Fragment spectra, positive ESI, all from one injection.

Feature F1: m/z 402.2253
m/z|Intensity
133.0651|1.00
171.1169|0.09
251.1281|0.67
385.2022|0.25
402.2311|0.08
Ion formula probably C23H32NO5+. Estimated probability 0.67. Elutes at 0.9 min.
Annotated peaks: 402.2311: C23H32NO5+ (precursor); 385.2022: C23H29O5+ loss of NH3; 251.1281: C14H19O4+; 171.1169: C13H15+; 133.0651: C9H9O+

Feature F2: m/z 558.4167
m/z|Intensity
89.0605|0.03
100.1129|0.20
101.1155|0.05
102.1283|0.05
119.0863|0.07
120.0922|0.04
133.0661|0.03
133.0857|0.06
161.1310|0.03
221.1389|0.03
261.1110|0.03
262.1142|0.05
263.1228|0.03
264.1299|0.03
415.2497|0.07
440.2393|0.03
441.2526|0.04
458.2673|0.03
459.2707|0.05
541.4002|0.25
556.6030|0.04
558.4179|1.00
Small ions: 119.0863 C9H11+, 102.1283 C6H16N+, 89.0605 C4H9O2+. Elutes at 0.9 min.

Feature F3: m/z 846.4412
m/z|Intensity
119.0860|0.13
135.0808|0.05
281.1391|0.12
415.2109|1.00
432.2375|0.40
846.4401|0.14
Small ions: 135.0808 C9H11O+, 119.0860 C9H11+. Elutes at 0.7 min.

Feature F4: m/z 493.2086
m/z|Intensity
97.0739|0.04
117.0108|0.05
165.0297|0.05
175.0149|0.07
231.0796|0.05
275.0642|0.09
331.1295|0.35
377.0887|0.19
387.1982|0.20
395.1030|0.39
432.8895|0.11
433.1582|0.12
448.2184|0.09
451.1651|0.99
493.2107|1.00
Ion formula probably C22H39O8P2+. Another ion of the same compound would help confirm this. Estimated probability 0.60. Elutes at 0.8 min.
Annotated peaks: 493.2107: C22H39O8P2+ (precursor); 451.1651: C19H33O8P2+ loss of C3H6; 395.1030: C15H25O8P2+ loss of C7H14; 231.0796: C17H11O+; 175.0149: C6H8O4P+

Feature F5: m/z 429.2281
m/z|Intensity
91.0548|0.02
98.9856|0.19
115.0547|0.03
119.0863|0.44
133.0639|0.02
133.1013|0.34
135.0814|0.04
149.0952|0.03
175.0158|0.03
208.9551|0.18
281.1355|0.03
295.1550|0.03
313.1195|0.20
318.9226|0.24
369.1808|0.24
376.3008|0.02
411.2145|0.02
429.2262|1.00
Ion formula probably C25H33O6+. This scan alone may not settle the call. Elutes at 0.8 min.

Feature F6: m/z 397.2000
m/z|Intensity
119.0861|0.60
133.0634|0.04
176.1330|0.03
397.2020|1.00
Ion formula C24H29O5+; adduct and structure open. This scan alone may not settle the call. Estimated probability 0.94. Elutes at 0.6 min.
Annotated peaks: 397.2020: C24H29O5+ (precursor); 119.0861: C9H11+
Chance of each structure for C24H30O6 [M+H-H2O]+: Dimethyldibenzylidene sorbitol, Cc1ccc(C2OC3COC(c4ccc(C)c(C)c4)OC3C(C(O)CO)O2)cc1C 0.17; Cc1ccc(C)c(C2OC3COC(c4cc(C)ccc4C)OC3C(C(O)CO)O2)c1 0.06; other 0.77

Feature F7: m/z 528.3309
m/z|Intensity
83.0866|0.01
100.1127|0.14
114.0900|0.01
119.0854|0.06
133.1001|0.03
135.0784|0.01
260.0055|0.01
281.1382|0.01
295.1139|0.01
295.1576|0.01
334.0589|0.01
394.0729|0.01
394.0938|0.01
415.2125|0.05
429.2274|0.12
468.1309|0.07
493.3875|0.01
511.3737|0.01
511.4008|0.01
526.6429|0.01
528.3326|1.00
Small ions: 119.0854 C9H11+, 100.1127 C6H14N+. Elutes at 0.8 min.

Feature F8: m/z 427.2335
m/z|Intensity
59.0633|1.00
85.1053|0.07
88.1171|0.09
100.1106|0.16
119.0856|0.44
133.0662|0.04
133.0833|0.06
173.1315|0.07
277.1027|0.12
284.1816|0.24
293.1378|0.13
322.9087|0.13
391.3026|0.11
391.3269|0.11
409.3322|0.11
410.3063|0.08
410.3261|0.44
Small ions: 173.1315 C13H17+, 119.0856 C9H11+. Elutes at 0.9 min.

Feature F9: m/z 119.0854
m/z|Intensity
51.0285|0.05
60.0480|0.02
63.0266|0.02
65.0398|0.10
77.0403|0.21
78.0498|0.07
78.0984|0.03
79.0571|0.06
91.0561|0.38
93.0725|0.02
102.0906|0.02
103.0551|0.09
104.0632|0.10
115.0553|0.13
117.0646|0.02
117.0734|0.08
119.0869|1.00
Ion formula probably C9H11+. Possibly formed in the source. Elutes at 0.8 min.

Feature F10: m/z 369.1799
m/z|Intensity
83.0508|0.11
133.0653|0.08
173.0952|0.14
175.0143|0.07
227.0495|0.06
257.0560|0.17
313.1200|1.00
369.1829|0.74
Ion formula probably C21H25N2O4+. This scan alone may not settle the call. Elutes at 0.9 min.

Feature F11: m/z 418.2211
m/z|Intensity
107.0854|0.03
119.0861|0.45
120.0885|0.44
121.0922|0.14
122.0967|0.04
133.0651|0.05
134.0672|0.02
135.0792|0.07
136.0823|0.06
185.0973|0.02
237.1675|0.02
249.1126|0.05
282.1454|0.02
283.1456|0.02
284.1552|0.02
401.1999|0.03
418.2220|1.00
Small ions: 119.0861 C9H11+, 107.0854 C8H11+. Elutes at 0.8 min.

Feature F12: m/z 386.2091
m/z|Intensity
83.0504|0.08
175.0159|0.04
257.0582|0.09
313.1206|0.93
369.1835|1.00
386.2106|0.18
Ion formula probably C19H33NO5P+. Estimated probability 0.57. Elutes at 0.8 min.
Annotated peaks: 386.2106: C19H33NO5P+ (precursor); 369.1835: C19H30O5P+ loss of NH3; 313.1206: C15H22O5P+ loss of C4H11N; 257.0582: C11H14O5P+; 175.0159: C6H8O4P+

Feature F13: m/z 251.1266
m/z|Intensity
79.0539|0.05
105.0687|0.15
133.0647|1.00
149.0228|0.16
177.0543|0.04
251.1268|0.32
Likely formula C14H18O4 ([M+H]+, ion C14H19O4+). Class: Benzene and substituted derivatives. Estimated probability 0.81. Elutes at 0.9 min.
Annotated peaks: 251.1268: C14H19O4+ (precursor); 177.0543: C10H9O3+ loss of C4H10O; 149.0228: C8H5O3+; 133.0647: C9H9O+; 79.0539: C6H7+

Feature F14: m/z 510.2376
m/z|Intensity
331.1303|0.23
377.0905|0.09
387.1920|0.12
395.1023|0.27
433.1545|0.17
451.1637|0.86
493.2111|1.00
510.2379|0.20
Likely formula C22H38O8P2 ([M+NH4]+, ion C22H42NO8P2+). Estimated probability 0.82. Elutes at 0.8 min.
Annotated peaks: 510.2379: C22H42NO8P2+ (precursor); 493.2111: C22H39O8P2+ loss of NH3; 451.1637: C19H33O8P2+ loss of C3H9N; 433.1545: C19H31O7P2+ loss of C3H11NO; 395.1023: C15H25O8P2+

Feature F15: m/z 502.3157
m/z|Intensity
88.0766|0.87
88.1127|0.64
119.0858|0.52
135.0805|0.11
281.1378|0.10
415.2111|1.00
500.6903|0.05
Small ions: 135.0805 C9H11O+, 119.0858 C9H11+, 88.1127 C5H14N+. Elutes at 0.7 min.

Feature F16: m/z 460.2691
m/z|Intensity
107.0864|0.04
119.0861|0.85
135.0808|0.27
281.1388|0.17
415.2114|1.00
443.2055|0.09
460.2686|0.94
Ion formula probably C26H38NO6+. Estimated probability 0.59. Elutes at 0.7 min.
Annotated peaks: 460.2686: C26H38NO6+ (precursor); 415.2114: C24H31O6+ loss of C2H7N; 281.1388: C15H21O5+; 135.0808: C9H11O+; 119.0861: C9H11+; 107.0864: C8H11+

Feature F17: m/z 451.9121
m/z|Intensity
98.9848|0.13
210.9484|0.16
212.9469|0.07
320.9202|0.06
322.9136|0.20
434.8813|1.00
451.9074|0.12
Likely inorganic or metal-containing ion. Estimated probability 0.80. Elutes at 0.8 min.

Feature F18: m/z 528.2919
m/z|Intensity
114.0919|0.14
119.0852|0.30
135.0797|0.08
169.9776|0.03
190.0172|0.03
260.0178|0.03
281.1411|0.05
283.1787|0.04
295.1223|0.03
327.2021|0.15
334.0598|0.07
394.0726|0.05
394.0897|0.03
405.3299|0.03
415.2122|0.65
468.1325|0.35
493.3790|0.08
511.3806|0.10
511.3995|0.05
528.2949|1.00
Small ions: 119.0852 C9H11+, 114.0919 C6H12NO+. Elutes at 0.6 min.

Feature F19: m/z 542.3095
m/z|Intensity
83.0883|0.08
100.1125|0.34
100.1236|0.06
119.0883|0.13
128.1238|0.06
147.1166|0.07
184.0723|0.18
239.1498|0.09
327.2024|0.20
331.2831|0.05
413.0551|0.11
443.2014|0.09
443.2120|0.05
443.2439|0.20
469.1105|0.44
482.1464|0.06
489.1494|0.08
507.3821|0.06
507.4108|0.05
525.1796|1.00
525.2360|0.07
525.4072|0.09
Small ions: 147.1166 C11H15+, 100.1125 C6H14N+. Elutes at 0.8 min.

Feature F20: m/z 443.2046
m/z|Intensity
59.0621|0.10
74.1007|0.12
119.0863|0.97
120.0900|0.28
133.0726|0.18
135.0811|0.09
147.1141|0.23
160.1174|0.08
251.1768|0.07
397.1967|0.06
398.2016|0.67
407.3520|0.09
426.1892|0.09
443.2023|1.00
Small ions: 135.0811 C9H11O+, 119.0863 C9H11+. Elutes at 0.8 min.

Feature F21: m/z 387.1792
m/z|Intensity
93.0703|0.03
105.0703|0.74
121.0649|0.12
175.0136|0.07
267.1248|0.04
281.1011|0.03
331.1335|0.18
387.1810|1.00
[M+H]+ of C22H26O6; best candidate, uncertain: Cc1ccc(C2OC3COC(c4ccc(C)cc4)OC3C(C(O)CO)O2)cc1. Estimated probability 0.51. Elutes at 0.6 min.
Annotated peaks: 387.1810: C22H27O6+ (precursor); 281.1011: C14H17O6+; 121.0649: C8H9O+; 105.0703: C8H9+; 93.0703: C7H9+
Chance of each structure for C22H26O6 [M+H]+: Cc1ccc(C2OC3COC(c4ccc(C)cc4)OC3C(C(O)CO)O2)cc1 0.51; Cc1ccc(C2OCC(C(O)C(O)C3COC(c4ccc(C)cc4)O3)O2)cc1 0.05; other 0.44

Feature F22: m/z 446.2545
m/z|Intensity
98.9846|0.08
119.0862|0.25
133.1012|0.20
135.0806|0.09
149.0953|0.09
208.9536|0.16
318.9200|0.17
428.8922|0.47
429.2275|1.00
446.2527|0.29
Ion formula probably C25H36NO6+. Another ion of the same compound would help confirm this. Estimated probability 0.64. Elutes at 0.8 min.
Annotated peaks: 446.2527: C25H36NO6+ (precursor); 429.2275: C25H33O6+ loss of NH3; 149.0953: C10H13O+; 135.0806: C9H11O+; 133.1012: C10H13+; 119.0862: C9H11+

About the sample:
Run type: pooled QC
Method: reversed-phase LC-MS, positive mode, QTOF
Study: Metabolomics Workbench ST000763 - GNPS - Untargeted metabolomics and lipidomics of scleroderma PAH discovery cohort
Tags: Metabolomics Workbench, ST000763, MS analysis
